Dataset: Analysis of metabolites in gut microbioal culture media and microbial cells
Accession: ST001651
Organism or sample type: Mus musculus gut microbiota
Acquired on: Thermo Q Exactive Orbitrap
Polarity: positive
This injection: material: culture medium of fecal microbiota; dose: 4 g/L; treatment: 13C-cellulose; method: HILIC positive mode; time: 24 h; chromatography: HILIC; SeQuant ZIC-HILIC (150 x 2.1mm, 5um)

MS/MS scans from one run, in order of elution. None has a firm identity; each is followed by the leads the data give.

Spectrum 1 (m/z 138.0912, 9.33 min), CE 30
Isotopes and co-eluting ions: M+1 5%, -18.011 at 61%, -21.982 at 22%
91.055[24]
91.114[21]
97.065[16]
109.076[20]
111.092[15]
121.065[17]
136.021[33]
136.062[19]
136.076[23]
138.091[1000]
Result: Ion formula C8H12NO+; adduct and structure open.

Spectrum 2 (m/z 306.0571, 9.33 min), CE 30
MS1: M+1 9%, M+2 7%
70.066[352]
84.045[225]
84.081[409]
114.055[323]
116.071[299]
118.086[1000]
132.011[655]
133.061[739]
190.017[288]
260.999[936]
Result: Neutral losses: C2H7N to 260.999. By mass alone: 118.086 C5H12NO2+, 116.071 C5H10NO2+, 114.055 C5H8NO2+, 84.081 C5H10N+, 84.045 C4H6NO+, 70.066 C4H8N+. Often a marker: 84.081 (lysine or pipecolate immonium), 84.045 (glutamate or glutamine fragment), 70.066 (proline immonium); isomers are possible. Formula candidates: C9H12N3O9+ (score 0.50, explains 84%); C10H16N3O4S2+ (score 0.42, explains 100%).

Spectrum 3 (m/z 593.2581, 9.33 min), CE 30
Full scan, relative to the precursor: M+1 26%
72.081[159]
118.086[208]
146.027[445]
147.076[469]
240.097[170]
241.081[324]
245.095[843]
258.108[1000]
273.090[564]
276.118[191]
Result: By mass alone: 147.076 C5H11N2O3+, 118.086 C5H12NO2+, 72.081 C4H10N+.

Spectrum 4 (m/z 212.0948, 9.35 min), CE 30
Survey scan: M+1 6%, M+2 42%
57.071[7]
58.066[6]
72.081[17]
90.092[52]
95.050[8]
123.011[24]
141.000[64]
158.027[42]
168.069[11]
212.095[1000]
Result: Ion formula probably C7H18NO4S+. Likely class: Organic sulfonic acids and derivatives. (p = 0.78).
Structure candidates for C7H17NO4S [M+H]+, most likely first: C[N+](C)(CCO)CCCS(=O)(=O)[O-]: 0.29; CCN(CCO)CCCS(=O)(=O)O (in silico): 0.03; none of these: 0.68
Peaks: 57.071 = C4H9+; 58.066 = C3H8N+; 72.081 = C4H10N+; 90.092 = C4H12NO+; 95.050 = C6H7O+; 123.011 = C3H7O3S+ (loss of C4H11NO); 168.069 = C5H14NO3S+ (loss of C2H4O); 212.095 = C7H18NO4S+ (precursor)

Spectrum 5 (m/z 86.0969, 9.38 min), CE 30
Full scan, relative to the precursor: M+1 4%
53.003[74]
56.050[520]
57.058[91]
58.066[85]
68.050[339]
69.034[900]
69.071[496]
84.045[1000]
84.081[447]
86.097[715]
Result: Ion formula probably C5H12N+.

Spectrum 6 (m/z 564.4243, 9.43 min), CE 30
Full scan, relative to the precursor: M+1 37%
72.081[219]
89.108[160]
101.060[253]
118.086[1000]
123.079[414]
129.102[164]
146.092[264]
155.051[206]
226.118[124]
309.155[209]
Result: By mass alone: 146.092 C5H12N3O2+, 118.086 C5H12NO2+, 101.060 C5H9O2+, 89.108 C4H13N2+, 72.081 C4H10N+.

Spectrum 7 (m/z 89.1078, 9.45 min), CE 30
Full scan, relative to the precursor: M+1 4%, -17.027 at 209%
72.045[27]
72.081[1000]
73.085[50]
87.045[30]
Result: C4H13N2+; most likely C4H12N2 as [M+H]+. No structure assigned. Likely class: Organonitrogen compounds. (p = 0.88).
Structure candidates for C4H12N2 [M+H]+, most likely first: Putrescine, NCCCCN: 0.45; none of these: 0.55
Peaks: 72.081 = C4H10N+ (loss of NH3)

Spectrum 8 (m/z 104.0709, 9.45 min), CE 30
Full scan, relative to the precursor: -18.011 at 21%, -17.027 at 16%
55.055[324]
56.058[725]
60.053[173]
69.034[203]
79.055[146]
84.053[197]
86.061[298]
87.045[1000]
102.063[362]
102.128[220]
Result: Ion formula C4H10NO2+; adduct and structure open.

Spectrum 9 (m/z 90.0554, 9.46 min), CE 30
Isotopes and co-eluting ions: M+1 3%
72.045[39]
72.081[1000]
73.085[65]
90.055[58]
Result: Ion formula C3H8NO2+; adduct and structure open. Much of the strong signal is not assigned to this ion.

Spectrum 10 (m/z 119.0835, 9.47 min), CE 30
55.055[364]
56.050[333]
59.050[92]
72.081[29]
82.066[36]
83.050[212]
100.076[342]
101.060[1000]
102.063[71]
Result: By mass alone: 59.050 C3H7O+, 56.050 C3H6N+, 55.055 C4H7+. The spectrum may be mixed.

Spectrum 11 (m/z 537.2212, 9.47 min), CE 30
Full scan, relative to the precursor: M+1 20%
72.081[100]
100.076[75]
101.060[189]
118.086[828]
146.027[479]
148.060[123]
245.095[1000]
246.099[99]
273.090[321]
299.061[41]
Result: By mass alone: 118.086 C5H12NO2+, 101.060 C5H9O2+, 100.076 C5H10NO+, 72.081 C4H10N+.

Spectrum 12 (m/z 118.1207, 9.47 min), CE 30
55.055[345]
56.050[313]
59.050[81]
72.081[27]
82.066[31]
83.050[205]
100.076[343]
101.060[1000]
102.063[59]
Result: Unassigned. The spectrum may be mixed.

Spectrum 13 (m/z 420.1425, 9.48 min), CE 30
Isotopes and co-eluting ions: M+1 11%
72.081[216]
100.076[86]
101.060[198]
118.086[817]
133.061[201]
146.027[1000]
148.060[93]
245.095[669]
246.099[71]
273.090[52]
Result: C16H26N3O8S+; most likely C16H25N3O8S as [M+H]+. No structure assigned. Likely class: Carboxylic acids and derivatives. (p = 0.88).
Peaks: 72.081 = C4H10N+; 100.076 = C5H10NO+; 101.060 = C5H9O2+; 118.086 = C5H12NO2+; 133.061 = C4H9N2O3+; 146.027 = C5H8NO2S+; 148.060 = C5H10NO4+; 245.095 = C10H17N2O3S+; 273.090 = C11H17N2O4S+

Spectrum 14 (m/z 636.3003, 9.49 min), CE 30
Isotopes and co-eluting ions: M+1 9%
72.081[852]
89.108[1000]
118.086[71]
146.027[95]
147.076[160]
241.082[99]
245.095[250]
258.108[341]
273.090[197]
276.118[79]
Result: By mass alone: 147.076 C5H11N2O3+, 118.086 C5H12NO2+, 89.108 C4H13N2+, 72.081 C4H10N+.

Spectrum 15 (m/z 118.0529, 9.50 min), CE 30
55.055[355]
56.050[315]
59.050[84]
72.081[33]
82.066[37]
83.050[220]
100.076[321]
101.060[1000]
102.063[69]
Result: By mass alone: 56.050 C3H6N+, 55.055 C4H7+. The spectrum may be mixed.

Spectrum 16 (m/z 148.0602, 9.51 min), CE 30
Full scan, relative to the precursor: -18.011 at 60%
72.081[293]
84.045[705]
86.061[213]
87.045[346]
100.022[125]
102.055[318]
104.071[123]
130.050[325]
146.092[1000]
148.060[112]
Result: Ion formula C5H10NO4+; adduct and structure open. Likely class: Carboxylic acids and derivatives. (p = 1.00).
Structure candidates for C5H9NO4 [M+H]+, most likely first: glutamic acid, NC(CCC(=O)O)C(=O)O: 0.25; threo-beta-Methylaspartic acid, CC(C(=O)O)C(N)C(=O)O: 0.15; 4-Hydroxyglutamate semialdehyde, NC(CC(O)C=O)C(=O)O: 0.08; none of these: 0.52
Peaks: 84.045 = C4H6NO+ (loss of CH2O2 + H2O); 86.061 = C4H8NO+ (loss of CH2O3); 87.045 = C4H7O2+ (loss of CH3NO2); 102.055 = C4H8NO2+ (loss of CH2O2); 104.071 = C4H10NO2+ (loss of CO2); 130.050 = C5H8NO3+ (loss of H2O); 148.060 = C5H10NO4+ (precursor)

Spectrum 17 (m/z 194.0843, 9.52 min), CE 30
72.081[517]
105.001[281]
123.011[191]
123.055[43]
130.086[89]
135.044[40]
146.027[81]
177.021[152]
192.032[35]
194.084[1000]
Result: C7H16NO3S+; most likely C7H17NO4S as [M+H-H2O]+. No structure assigned. A better scan would help confirm this. (p = 0.71).
Structure candidates for C7H17NO4S [M+H-H2O]+, most likely first: 3-[2-hydroxypropyl(methyl)amino]propane-1-sulfonic acid, CC(O)CN(C)CCCS(=O)(=O)O: 0.32; none of these: 0.68
Peaks: 72.081 = C4H10N+; 105.001 = C3H5O2S+ (loss of C4H11NO); 123.011 = C3H7O3S+ (loss of C4H9N); 130.086 = C6H12NO2+ (loss of CH4OS); 146.027 = C5H8NO2S+ (loss of C2H8O); 194.084 = C7H16NO3S+ (precursor)

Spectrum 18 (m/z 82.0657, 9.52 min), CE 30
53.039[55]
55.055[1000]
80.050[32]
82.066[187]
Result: Ion formula probably C5H8N+. (p = 0.64).
Peaks: 53.039 = C4H5+ (loss of CH3N); 55.055 = C4H7+ (loss of HCN); 82.066 = C5H8N+ (precursor)

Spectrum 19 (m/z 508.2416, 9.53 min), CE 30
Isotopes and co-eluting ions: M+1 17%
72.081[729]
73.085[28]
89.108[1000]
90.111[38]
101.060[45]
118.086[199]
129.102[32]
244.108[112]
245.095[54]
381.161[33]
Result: By mass alone: 118.086 C5H12NO2+, 89.108 C4H13N2+, 72.081 C4H10N+.

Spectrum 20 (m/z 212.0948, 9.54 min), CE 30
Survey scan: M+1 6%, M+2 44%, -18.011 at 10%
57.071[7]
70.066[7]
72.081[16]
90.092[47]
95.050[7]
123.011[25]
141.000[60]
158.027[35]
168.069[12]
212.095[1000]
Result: Ion formula probably C7H18NO4S+. Likely class: Organic sulfonic acids and derivatives. (p = 0.78).
Structure candidates for C7H17NO4S [M+H]+, most likely first: C[N+](C)(CCO)CCCS(=O)(=O)[O-]: 0.29; CCN(CCO)CCCS(=O)(=O)O (in silico): 0.03; none of these: 0.68
Peaks: 57.071 = C4H9+; 70.066 = C4H8N+; 72.081 = C4H10N+; 90.092 = C4H12NO+; 95.050 = C6H7O+; 123.011 = C3H7O3S+ (loss of C4H11NO); 168.069 = C5H14NO3S+ (loss of C2H4O); 212.095 = C7H18NO4S+ (precursor)

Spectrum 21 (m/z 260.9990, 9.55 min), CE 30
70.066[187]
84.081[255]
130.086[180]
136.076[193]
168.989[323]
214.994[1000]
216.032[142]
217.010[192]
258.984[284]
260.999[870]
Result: Neutral losses: CO2 to 217.010, CH2O2 to 214.994. Formula candidates: C8H9N2O4S2+ (score 0.55, explains 55%); C7H5N2O9+ (score 0.44, explains 42%). Top candidate: [M+H]+ of C8H8N2O4S2. If C8H9N2O4S2+: main product ions: 217.010 C7H9N2O2S2+, 214.994 C7H7N2O2S2+, 168.989 C6H5N2S2+.

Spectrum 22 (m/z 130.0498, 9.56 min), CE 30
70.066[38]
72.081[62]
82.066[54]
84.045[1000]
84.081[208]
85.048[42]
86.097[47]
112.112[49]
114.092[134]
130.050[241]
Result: C5H8NO3+; most likely C5H7NO3 as [M+H]+. No structure assigned. (p = 0.74).
Structure candidates, most likely first: Pyroglutamic acid, O=C1CCC(C(=O)O)N1 as [M+H]+: 0.08; 4-hydroxy-2,3-dihydro-1H-pyrrole-2-carboxylic acid, O=C(O)C1CC(O)=CN1 as [M+H]+: 0.08; 3,4-dihydro-2H-1,4-oxazine-3-carboxylic acid, O=C(O)C1COC=CN1 as [M+H]+: 0.05; glutamic acid, NC(CCC(=O)O)C(=O)O as [M+H-H2O]+: 0.05; none of these: 0.74
Peaks: 84.045 = C4H6NO+ (loss of CH2O2); 130.050 = C5H8NO3+ (precursor)

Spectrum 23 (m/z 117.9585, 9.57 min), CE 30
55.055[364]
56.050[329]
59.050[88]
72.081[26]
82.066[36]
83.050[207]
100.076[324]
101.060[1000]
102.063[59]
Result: No confident match or formula. The spectrum may be mixed.

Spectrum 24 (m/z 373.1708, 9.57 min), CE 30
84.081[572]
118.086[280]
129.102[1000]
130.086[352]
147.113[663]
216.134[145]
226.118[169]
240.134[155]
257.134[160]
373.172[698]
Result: Tentatively PyroGlu-Asp-Lys, NCCCCC(NC(=O)C(CC(=O)O)NC(=O)C1CCC(=O)N1)C(=O)O or a related isomer (C15H24N4O7, [M+H]+). (p = 0.51).
Structure candidates for C15H24N4O7 [M+H]+, most likely first: PyroGlu-Asp-Lys, NCCCCC(NC(=O)C(CC(=O)O)NC(=O)C1CCC(=O)N1)C(=O)O: 0.29; none of these: 0.71
Peaks: 84.081 = C5H10N+; 118.086 = C5H12NO2+; 129.102 = C6H13N2O+; 130.086 = C6H12NO2+; 147.113 = C6H15N2O2+; 216.134 = C9H18N3O3+; 226.118 = C10H16N3O3+; 240.134 = C11H18N3O3+; 257.134 = C8H21N2O7+; 373.172 = C15H25N4O7+ (precursor)

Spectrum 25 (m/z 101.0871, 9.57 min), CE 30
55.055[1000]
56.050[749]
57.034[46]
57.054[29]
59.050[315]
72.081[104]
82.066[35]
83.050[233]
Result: Unassigned. The spectrum may be mixed.

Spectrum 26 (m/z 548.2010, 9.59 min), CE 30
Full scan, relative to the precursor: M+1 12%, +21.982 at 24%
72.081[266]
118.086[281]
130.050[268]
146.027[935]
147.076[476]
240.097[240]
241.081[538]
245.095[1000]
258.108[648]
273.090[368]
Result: Ion formula probably C21H34N5O10S+. (p = 0.78).
Peaks: 72.081 = C4H10N+; 118.086 = C5H12NO2+; 130.050 = C5H8NO3+; 146.027 = C5H8NO2S+; 147.076 = C5H11N2O3+; 240.097 = C10H14N3O4+; 241.081 = C10H13N2O5+; 245.095 = C10H17N2O3S+; 273.090 = C11H17N2O4S+

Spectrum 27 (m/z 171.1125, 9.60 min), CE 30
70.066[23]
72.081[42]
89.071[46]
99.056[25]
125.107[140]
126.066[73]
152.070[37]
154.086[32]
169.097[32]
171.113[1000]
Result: C8H15N2O2+; most likely C8H14N2O2 as [M+H]+. No structure assigned. (p = 0.83).
Structure candidates for C8H14N2O2 [M+H]+, most likely first: 2-methyl-5-propan-2-yl-2,5-dihydropyrazine-3,6-diol, CC1N=C(O)C(C(C)C)N=C1O: 0.10; none of these: 0.90
Peaks: 70.066 = C4H8N+; 72.081 = C4H10N+ (loss of C4H5NO2); 89.071 = C3H9N2O+ (loss of C5H6O); 99.056 = C4H7N2O+ (loss of C4H8O); 125.107 = C7H13N2+ (loss of CH2O2); 154.086 = C8H12NO2+ (loss of NH3); 171.113 = C8H15N2O2+ (precursor)

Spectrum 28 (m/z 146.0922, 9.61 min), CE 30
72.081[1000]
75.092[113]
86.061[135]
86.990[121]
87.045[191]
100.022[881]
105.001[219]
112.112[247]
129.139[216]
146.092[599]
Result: C5H12N3O2+; most likely C5H11N3O2 as [M+H]+. No structure assigned. The spectrum may be mixed.

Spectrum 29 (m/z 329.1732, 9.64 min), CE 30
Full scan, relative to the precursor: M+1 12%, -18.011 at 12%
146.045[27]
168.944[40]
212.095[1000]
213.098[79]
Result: Formula candidates: C14H26N4O3P+ (score 0.24, explains 75%).

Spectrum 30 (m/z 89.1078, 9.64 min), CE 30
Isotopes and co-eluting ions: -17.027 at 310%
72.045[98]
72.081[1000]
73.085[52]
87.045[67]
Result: C4H13N2+; most likely C4H12N2 as [M+H]+. No structure assigned. Likely class: Organonitrogen compounds. (p = 0.88).
Structure candidates for C4H12N2 [M+H]+, most likely first: Putrescine, NCCCCN: 0.45; none of these: 0.55
Peaks: 72.081 = C4H10N+ (loss of NH3)
